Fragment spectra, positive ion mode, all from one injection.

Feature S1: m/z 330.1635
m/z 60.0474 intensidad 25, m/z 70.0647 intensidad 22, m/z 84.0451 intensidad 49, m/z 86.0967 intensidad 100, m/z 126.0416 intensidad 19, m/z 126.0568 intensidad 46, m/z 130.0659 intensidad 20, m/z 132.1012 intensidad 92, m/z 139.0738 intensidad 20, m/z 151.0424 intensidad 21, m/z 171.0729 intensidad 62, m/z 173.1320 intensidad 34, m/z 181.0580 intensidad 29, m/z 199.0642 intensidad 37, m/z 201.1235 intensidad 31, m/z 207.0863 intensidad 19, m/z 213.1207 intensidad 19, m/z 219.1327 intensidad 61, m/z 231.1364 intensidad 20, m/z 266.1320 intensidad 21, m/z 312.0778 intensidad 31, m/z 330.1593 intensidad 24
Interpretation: Tentative composition C14H24N3O6+. A better scan would help confirm this. Observed at 6.0 min.
Peak assignments: 70.0647 C4H8N+ | 84.0451 C4H6NO+ | 86.0967 C5H12N+ | 126.0416 C5H6N2O2+• | 130.0659 C9H8N+ | 132.1012 C6H14NO2+ (loss of C8H10N2O4) | 139.0738 C6H9N3O+• | 173.1320 C13H17+ (loss of CH7N3O6) | 199.0642 C12H9NO2+• | 201.1235 C9H17N2O3+ (loss of C5H7NO3) | 207.0863 C8H15O6+ (loss of C6H9N3) | 219.1327 C9H19N2O4+ (loss of C5H5NO2) | 231.1364 C13H17N3O+•

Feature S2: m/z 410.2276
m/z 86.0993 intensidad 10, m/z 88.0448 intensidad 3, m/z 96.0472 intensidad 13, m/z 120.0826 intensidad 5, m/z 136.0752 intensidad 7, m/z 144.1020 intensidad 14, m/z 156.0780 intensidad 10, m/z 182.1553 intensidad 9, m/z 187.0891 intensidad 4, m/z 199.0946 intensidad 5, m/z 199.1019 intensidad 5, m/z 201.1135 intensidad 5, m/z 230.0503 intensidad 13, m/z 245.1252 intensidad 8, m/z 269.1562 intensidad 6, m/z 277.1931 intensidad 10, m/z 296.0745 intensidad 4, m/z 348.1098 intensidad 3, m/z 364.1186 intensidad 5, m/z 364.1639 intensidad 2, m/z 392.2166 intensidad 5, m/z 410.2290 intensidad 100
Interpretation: Neutral losses: H2O to 392.2166. Observed at 6.0 min.

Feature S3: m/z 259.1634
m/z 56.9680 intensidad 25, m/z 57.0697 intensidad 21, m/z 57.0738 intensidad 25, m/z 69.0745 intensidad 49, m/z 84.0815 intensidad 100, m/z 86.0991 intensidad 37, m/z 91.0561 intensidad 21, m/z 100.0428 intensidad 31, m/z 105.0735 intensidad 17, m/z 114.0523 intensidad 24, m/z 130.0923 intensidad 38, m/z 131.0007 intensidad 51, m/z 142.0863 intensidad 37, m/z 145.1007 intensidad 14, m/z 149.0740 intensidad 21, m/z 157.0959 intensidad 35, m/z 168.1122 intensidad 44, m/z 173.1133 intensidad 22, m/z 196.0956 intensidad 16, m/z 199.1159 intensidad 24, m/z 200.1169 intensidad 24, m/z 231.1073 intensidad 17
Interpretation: Tentative composition C12H23N2O4+. Observed at 6.0 min.

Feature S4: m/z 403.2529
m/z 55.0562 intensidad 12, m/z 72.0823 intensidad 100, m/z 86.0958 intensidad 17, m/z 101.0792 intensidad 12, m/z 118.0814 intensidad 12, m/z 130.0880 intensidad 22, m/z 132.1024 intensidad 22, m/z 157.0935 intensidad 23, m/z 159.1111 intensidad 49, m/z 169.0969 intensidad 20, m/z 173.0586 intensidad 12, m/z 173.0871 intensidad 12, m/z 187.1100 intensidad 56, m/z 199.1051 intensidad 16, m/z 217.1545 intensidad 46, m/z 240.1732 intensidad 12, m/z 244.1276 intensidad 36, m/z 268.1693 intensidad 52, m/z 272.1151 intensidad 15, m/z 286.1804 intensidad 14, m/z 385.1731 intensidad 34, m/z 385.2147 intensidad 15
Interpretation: Tentative composition C18H35N4O6+. Observed at 6.1 min.

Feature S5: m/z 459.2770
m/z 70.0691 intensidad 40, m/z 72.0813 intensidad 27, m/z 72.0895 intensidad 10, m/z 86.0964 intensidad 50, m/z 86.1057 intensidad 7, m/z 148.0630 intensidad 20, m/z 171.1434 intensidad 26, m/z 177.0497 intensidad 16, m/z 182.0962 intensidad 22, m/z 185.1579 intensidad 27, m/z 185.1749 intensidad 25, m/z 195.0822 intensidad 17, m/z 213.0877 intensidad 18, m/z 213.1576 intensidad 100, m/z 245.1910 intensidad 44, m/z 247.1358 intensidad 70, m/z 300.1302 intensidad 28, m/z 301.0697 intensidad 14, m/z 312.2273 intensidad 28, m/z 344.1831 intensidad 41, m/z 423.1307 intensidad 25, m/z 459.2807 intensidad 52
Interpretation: Small ions: 86.0964 C5H12N+, 72.0813 C4H10N+. Observed at 6.1 min.

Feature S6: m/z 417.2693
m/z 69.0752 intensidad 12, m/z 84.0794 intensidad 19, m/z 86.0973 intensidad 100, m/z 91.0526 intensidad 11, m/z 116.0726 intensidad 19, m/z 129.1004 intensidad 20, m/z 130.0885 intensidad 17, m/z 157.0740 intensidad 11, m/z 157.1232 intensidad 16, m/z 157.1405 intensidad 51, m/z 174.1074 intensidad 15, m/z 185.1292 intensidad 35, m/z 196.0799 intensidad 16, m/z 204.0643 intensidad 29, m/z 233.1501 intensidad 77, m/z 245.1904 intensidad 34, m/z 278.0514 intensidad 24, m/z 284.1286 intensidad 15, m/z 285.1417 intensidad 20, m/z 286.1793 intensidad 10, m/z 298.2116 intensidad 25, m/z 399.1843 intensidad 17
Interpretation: Small ions: 157.1232 C9H17O2+, 86.0973 C5H12N+. Observed at 6.1 min.

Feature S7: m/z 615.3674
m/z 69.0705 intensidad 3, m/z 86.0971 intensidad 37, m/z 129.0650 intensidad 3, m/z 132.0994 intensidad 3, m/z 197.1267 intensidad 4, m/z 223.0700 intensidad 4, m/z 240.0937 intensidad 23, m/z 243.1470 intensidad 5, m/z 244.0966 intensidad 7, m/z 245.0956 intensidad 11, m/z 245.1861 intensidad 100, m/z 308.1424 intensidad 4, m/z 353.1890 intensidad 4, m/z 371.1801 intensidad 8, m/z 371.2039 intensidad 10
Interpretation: Likely formula C28H50N6O9 ([M+H]+, ion C28H51N6O9+). Observed at 6.1 min.
Ranked candidates for C28H50N6O9 [M+H]+: CC(C)CC(N)C(=O)NC(CCC(=O)O)C(=O)NC(CCC(N)=O)C(=O)NC(CC(C)C)C(=O)NC(CC(C)C)C(=O)O, p=0.39 | none of these, p=0.61
Peak assignments: 86.0971 C5H12N+ | 240.0937 C5H14N5O6+ | 244.0966 C14H14NO3+ | 245.0956 C18H13O+ | 245.1861 C12H25N2O3+

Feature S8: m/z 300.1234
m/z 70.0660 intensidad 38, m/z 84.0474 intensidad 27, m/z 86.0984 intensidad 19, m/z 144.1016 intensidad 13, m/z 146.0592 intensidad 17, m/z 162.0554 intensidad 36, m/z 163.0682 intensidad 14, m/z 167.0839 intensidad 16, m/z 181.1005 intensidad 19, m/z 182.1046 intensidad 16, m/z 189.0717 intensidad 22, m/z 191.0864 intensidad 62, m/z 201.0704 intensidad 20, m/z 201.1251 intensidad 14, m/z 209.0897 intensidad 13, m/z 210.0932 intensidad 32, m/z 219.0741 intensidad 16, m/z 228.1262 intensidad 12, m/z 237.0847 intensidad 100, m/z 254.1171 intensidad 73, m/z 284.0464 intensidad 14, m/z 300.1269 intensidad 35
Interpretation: Tentative composition C17H18NO4+. A better scan would help confirm this. Observed at 6.1 min.

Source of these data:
Source given for the study: vinegar
MS platform: Agilent 5977B,  TripleTOF5600
This injection: material: commercial vinegar
Project: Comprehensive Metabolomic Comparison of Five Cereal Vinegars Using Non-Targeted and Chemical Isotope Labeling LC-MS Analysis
Keywords: GC-MS, LC-MS
Accession: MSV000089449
